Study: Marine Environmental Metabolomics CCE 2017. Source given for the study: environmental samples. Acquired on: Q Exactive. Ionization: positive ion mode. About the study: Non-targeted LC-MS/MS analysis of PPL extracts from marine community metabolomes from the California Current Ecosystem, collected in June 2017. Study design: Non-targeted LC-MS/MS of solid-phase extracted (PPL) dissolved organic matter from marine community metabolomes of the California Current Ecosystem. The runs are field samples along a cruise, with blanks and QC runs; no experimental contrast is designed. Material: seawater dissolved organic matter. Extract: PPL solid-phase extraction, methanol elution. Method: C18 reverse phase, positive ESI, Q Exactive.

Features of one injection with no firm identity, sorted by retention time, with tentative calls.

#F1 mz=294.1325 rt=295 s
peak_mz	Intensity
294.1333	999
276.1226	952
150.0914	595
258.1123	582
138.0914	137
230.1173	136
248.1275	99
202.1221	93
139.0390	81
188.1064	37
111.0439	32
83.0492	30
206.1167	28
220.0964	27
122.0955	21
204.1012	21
C15H20NO5+; most likely C15H19NO5 as [M+H]+. No structure assigned. Confidence 0.84.
Peak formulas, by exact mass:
  294.1333 C15H20NO5+ precursor
  276.1226 C15H18NO4+ (H2O lost)
  258.1123 C15H16NO3+ (2 H2O lost)
  248.1275 C14H18NO3+ (CH2O2 lost)
  230.1173 C14H16NO2+ (CH2O2 + H2O lost)
  202.1221 C13H16NO+ (C2H4O4 lost)
  150.0914 C9H12NO+
  139.0390 C7H7O3+
  138.0914 C8H12NO+

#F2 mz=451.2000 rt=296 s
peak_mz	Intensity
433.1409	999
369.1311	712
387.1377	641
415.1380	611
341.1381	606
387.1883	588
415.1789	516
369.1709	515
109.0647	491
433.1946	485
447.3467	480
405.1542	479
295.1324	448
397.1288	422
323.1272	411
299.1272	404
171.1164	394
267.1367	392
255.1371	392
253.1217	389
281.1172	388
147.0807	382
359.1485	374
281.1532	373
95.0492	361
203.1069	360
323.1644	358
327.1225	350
Precursor loses 2 H2O to 415.1789. By mass alone: 171.1164 C13H15+, 109.0647 C7H9O+, 95.0492 C6H7O+. No confident formula. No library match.

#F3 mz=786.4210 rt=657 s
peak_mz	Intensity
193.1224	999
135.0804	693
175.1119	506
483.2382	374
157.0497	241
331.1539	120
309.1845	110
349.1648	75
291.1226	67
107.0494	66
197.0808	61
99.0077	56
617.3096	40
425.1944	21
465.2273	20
By mass alone: 157.0497 C7H9O4+, 135.0804 C9H11O+, 107.0494 C7H7O+, 99.0077 C4H3O3+. No confident formula. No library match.

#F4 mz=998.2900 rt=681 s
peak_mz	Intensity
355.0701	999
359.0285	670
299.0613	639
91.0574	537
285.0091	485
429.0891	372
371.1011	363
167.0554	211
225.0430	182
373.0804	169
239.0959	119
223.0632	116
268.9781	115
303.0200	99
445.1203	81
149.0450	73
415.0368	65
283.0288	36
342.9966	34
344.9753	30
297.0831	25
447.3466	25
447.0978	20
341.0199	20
Reads as siloxane background ion. Confidence 0.95.
